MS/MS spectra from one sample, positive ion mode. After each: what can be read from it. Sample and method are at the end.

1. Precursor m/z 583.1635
over 25%: 379.099 [C16H20NaO9+], 583.163 [precursor] | 5 to 25%: 163.039 [C9H7O3+], 245.063 [C8H14NaO7+], 361.089 [C16H18NaO8+] | up to 5%: 167.031 [C6H8NaO4+]
Annotation: [M+Na]+ of C24H32O15; a weak lead is COc1cc(C=CC(=O)OC2C(O)C(CO)OC2(CO)OC2OC(COC(C)=O)C(O)C(O)C2O)ccc1O or something close to it. RT 4.0 min.
Possible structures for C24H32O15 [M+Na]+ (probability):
  COc1cc(C=CC(=O)OC2C(O)C(CO)OC2(CO)OC2OC(COC(C)=O)C(O)C(O)C2O)ccc1O (0.18)
  COc1cc(C=CC(=O)OCC2OC(CO)(OC3OC(COC(C)=O)C(O)C(O)C3O)C(O)C2O)ccc1O (0.09)
  COc1cc(C=CC(=O)OC2C(O)C(CO)OC2(CO)OC2OC(CO)C(O)C(O)C2OC(C)=O)ccc1O (in silico) (0.06)
  other (0.67)

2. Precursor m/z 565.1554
over 25%: 325.071 [C18H13O6+], 337.071 [C19H13O6+], 349.071, 379.081, 391.081, 397.092 [C21H17O8+], 409.091, 427.102 [C22H19O9+], 433.092 [C24H17O8+], 451.103 [C24H19O9+], 457.111 [C23H21O10+], 469.113 [C24H21O10+ loss of C2H8O4], 481.113 [C25H21O10+ loss of CH8O4], 493.113 [C26H21O10+ loss of H8O4], 499.125 [C25H23O11+ loss of CH6O3], 511.123 [C26H23O11+ loss of 3 H2O], 529.134 [C26H25O12+ loss of 2 H2O] | 5 to 25%: 295.058, 307.060 [C18H11O5+], 355.082 [C19H15O7+], 361.070, 403.081 [C23H15O7+], 415.103 [C21H19O9+], 421.090 [C23H17O8+], 439.102 [C23H19O9+], 445.104, 475.104 [C26H19O9+ loss of H10O5], 547.149
Annotation: The ion is C26H29O14+. RT 4.0 min.

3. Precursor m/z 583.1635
over 25%: 379.100 [C16H20NaO9+], 583.163 [precursor] | 5 to 25%: 167.031 [C6H8NaO4+], 245.063 [C8H14NaO7+], 361.089 [C16H18NaO8+] | up to 5%: 163.039 [C9H7O3+]
Annotation: [M+Na]+ of C24H32O15; a weak lead is COc1cc(C=CC(=O)OC2C(O)C(CO)OC2(CO)OC2OC(COC(C)=O)C(O)C(O)C2O)ccc1O or something close to it. Class: Cinnamic acids and derivatives. RT 4.0 min.
Possible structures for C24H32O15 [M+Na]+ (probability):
  COc1cc(C=CC(=O)OC2C(O)C(CO)OC2(CO)OC2OC(COC(C)=O)C(O)C(O)C2O)ccc1O (0.18)
  COc1cc(C=CC(=O)OCC2OC(CO)(OC3OC(COC(C)=O)C(O)C(O)C3O)C(O)C2O)ccc1O (0.09)
  COc1cc(C=CC(=O)OC2C(O)C(CO)OC2(CO)OC2OC(CO)C(O)C(O)C2OC(C)=O)ccc1O (in silico) (0.06)
  other (0.67)

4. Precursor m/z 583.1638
over 25%: 379.100 [C16H20NaO9+], 583.163 [precursor] | 5 to 25%: 167.031 [C6H8NaO4+], 245.063 [C8H14NaO7+], 361.089 [C16H18NaO8+] | up to 5%: 177.055
Annotation: [M+Na]+ of C24H32O15; a weak lead is COc1cc(C=CC(=O)OC2C(O)C(CO)OC2(CO)OC2OC(COC(C)=O)C(O)C(O)C2O)ccc1O or something close to it. RT 4.0 min.
Possible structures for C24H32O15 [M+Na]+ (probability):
  COc1cc(C=CC(=O)OC2C(O)C(CO)OC2(CO)OC2OC(COC(C)=O)C(O)C(O)C2O)ccc1O (0.18)
  COc1cc(C=CC(=O)OCC2OC(CO)(OC3OC(COC(C)=O)C(O)C(O)C3O)C(O)C2O)ccc1O (0.09)
  COc1cc(C=CC(=O)OC2C(O)C(CO)OC2(CO)OC2OC(CO)C(O)C(O)C2OC(C)=O)ccc1O (in silico) (0.06)
  other (0.67)

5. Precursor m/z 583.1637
over 25%: 379.100 [C16H20NaO9+], 583.163 [precursor] | 5 to 25%: 167.031 [C6H8NaO4+], 245.063 [C8H14NaO7+], 361.089 [C16H18NaO8+]
Annotation: [M+Na]+ of C24H32O15; a weak lead is COc1cc(C=CC(=O)OC2C(O)C(CO)OC2(CO)OC2OC(COC(C)=O)C(O)C(O)C2O)ccc1O or something close to it. RT 4.1 min.
Possible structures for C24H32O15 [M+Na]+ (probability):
  COc1cc(C=CC(=O)OC2C(O)C(CO)OC2(CO)OC2OC(COC(C)=O)C(O)C(O)C2O)ccc1O (0.18)
  COc1cc(C=CC(=O)OCC2OC(CO)(OC3OC(COC(C)=O)C(O)C(O)C3O)C(O)C2O)ccc1O (0.09)
  COc1cc(C=CC(=O)OC2C(O)C(CO)OC2(CO)OC2OC(CO)C(O)C(O)C2OC(C)=O)ccc1O (in silico) (0.06)
  other (0.67)

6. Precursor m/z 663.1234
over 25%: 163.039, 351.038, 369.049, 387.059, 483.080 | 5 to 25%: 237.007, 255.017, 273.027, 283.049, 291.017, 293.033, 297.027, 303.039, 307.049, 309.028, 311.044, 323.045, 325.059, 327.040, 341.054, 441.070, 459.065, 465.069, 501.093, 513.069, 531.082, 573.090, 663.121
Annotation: Neutral losses: C5H8O4 to 531.082. Tentative formulas, best first: C26H31O18S+ (score 0.09, explains 100%). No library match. RT 4.1 min.

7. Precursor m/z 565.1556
over 25%: 325.070 [C18H13O6+], 337.070 [C19H13O6+], 349.070, 379.081, 391.081, 397.091 [C21H17O8+], 409.092, 427.103 [C22H19O9+], 433.092 [C24H17O8+], 451.101 [C24H19O9+], 457.109, 469.112 [C24H21O10+ loss of C2H8O4], 481.112 [C25H21O10+ loss of CH8O4], 493.112 [C26H21O10+ loss of H8O4], 511.123 [C26H23O11+ loss of 3 H2O], 529.133 [C26H25O12+ loss of 2 H2O] | 5 to 25%: 295.061 [C17H11O5+], 307.060 [C18H11O5+], 355.081 [C19H15O7+], 361.069, 403.079, 415.105, 421.091 [C23H17O8+], 439.100, 445.109, 475.103 [C26H19O9+ loss of H10O5], 499.123 [C25H23O11+ loss of CH6O3], 547.145 [C26H27O13+ loss of H2O]
Annotation: The ion is C26H29O14+. RT 4.1 min.

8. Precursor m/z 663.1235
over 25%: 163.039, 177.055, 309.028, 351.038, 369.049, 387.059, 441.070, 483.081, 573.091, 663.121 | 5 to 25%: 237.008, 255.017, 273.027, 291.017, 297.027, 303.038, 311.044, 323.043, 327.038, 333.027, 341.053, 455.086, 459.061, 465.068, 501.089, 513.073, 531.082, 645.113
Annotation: Neutral losses: H2O to 645.113, C5H8O4 to 531.082. Tentative formulas, best first: C26H31O18S+ (score 0.11, explains 100%). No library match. RT 4.1 min.

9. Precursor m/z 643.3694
over 25%: 165.127 [C11H17O+], 371.222, 427.284, 445.295 [C27H41O5+] | 5 to 25%: 58.928, 69.071 [C5H9+], 81.098, 97.066 [C6H9O+], 99.081 [C6H11O+], 178.863, 196.965, 301.181 [C19H25O3+], 303.196 [C19H27O3+], 347.223 [C21H31O4+], 409.275, 463.308 [C27H43O6+], 481.315 [C27H45O7+], 511.548
Annotation: [M+H]+ of C33H54O12; a weak lead is CC(C)(O)CCC(O)C(C)(OC1OC(CO)C(O)C(O)C1O)C1CCC2(O)C3=CC(=O)C4CC(O)C(O)CC4(C)C3CCC12C or something close to it. RT 4.2 min.
Possible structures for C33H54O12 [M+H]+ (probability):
  CC(C)(CCC(O)C(C)(O)C1CCC2(O)C3=CC(=O)C4CC(O)C(O)CC4(C)C3CCC12C)OC1OC(CO)C(O)C(O)C1O (0.12)
  CC(C)(O)CCC(OC1OC(CO)C(O)C(O)C1O)C(C)(O)C1CCC2(O)C3=CC(=O)C4CC(O)C(O)CC4(C)C3CCC12C (0.05)
  CC(C)(O)CCC(O)C(C)(OC1OC(CO)C(O)C(O)C1O)C1CCC2(O)C3=CC(=O)C4CC(O)C(O)CC4(C)C3CCC12C (0.04)
  other (0.79)

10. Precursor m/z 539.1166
over 25%: 377.062 [C19H14NaO7+], 539.117 [precursor] | up to 5%: 77.078, 303.761
Annotation: Tentative composition C25H24NaO12+. RT 4.3 min.

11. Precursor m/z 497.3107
over 25%: 99.081 [C6H11O+], 125.096 [C8H13O+], 143.107 [C8H15O2+], 351.196, 407.259 [C27H35O3+ loss of H10O5], 425.268 [C27H37O4+ loss of H8O4], 443.279 [C27H39O5+ loss of 3 H2O], 497.310 [precursor] | 5 to 25%: 69.071 [C5H9+], 81.070 [C6H9+], 107.086 [C8H11+], 127.112 [C8H15O+], 165.127 [C11H17O+], 189.091 [C12H13O2+], 207.101 [C12H15O3+], 269.153 [C18H21O2+], 281.153, 283.168, 299.164, 301.181, 311.201, 325.217, 343.226, 369.206, 387.216, 389.248, 461.291 [C27H41O6+ loss of 2 H2O], 479.299 [C27H43O7+ loss of H2O]
Annotation: Likely formula C27H44O8 ([M+H]+, ion C27H45O8+). RT 4.4 min.
Possible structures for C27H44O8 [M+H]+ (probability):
  Turkesterone, CC(C)(O)CCC(O)C(C)(O)C1CCC2(O)C3=CC(=O)C4CC(O)C(O)CC4(C)C3C(O)CC12C (0.10)
  CC(C)(O)CCC(O)C(C)(O)C1CCC2(O)C3=CC(=O)C4(O)CC(O)C(O)CC4(C)C3CCC12C (0.06)
  other (0.84)

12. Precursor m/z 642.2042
over 25%: 123.044 [C7H7O2+], 127.039 [C6H7O3+], 145.050 [C6H9O4+], 295.081 [C14H15O7+], 313.091 [C14H17O8+] | 5 to 25%: 69.034 [C4H5O+], 85.029 [C4H5O2+], 97.029 [C5H5O2+], 169.050 [C8H9O4+], 277.005 [C5H9O13+], 283.155 [C15H23O5+], 427.104, 524.191, 552.175 | up to 5%: 58.926, 109.029 [C6H5O2+], 141.011, 227.129, 267.790, 277.070 [C14H13O6+]
Annotation: Likely formula C28H32O16 ([M+NH4]+, ion C28H36NO16+). RT 4.5 min.

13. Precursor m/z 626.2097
over 25%: 107.049 [C7H7O+], 123.044 [C7H7O2+], 127.039 [C6H7O3+], 145.049 [C6H9O4+], 153.055 [C8H9O3+], 169.049 [C8H9O4+], 279.086 [C14H15O6+], 295.081 [C14H15O7+], 297.097 [C14H17O7+] | 5 to 25%: 69.034 [C4H5O+], 81.034 [C5H5O+], 85.029 [C4H5O2+], 97.029 [C5H5O2+], 99.045 [C5H7O2+], 109.029 [C6H5O2+], 261.077 [C14H13O5+], 277.070 [C14H13O6+], 313.092 [C14H17O8+], 626.203 [precursor] | up to 5%: 131.049, 211.060, 231.065, 259.059, 321.097, 379.098
Annotation: Likely formula C28H32O15 ([M+NH4]+, ion C28H36NO15+). RT 4.5 min.

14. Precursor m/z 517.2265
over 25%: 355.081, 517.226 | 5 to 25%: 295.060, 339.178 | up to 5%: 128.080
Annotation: The ion is C22H38NaO12+. Another ion of the same compound would help confirm this. RT 4.5 min.

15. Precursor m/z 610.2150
over 25%: 107.049 [C7H7O+], 127.039 [C6H7O3+], 145.049 [C6H9O4+], 279.086 [C14H15O6+], 297.097 [C14H17O7+] | 5 to 25%: 85.029 [C4H5O2+], 97.029 [C5H5O2+], 109.028 [C6H5O2+], 153.054 [C8H9O3+] | up to 5%: 69.034 [C4H5O+], 81.034, 99.045 [C5H7O2+], 131.049, 225.075
Annotation: Tentative composition C28H36NO14+. RT 4.6 min.

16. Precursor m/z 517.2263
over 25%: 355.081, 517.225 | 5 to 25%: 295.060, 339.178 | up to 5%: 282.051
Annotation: The ion is C22H38NaO12+. Another ion of the same compound would help confirm this. RT 4.7 min.

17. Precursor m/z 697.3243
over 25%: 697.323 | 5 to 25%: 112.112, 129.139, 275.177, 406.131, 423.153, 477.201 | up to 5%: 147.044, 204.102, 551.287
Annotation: Fragments with one fitting formula: 129.139 C7H17N2+, 112.112 C7H14N+. No confident formula. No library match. RT 4.7 min.

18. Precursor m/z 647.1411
over 25%: 163.039 [C9H7O3+] | 5 to 25%: 333.060 [C16H13O8+], 485.107 [C24H21O11+], 495.092 [C25H19O11+]
Annotation: Likely formula C33H26O14 ([M+H]+, ion C33H27O14+). RT 4.8 min.

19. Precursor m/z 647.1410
over 25%: 163.039 [C9H7O3+] | 5 to 25%: 333.060 [C16H13O8+], 485.109 [C24H21O11+], 495.091 [C25H19O11+]
Annotation: Likely formula C33H26O14 ([M+H]+, ion C33H27O14+). RT 4.8 min.

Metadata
Source: Cochliostema odoratissimum
Mass spectrometer: Orbitrap Fusion
This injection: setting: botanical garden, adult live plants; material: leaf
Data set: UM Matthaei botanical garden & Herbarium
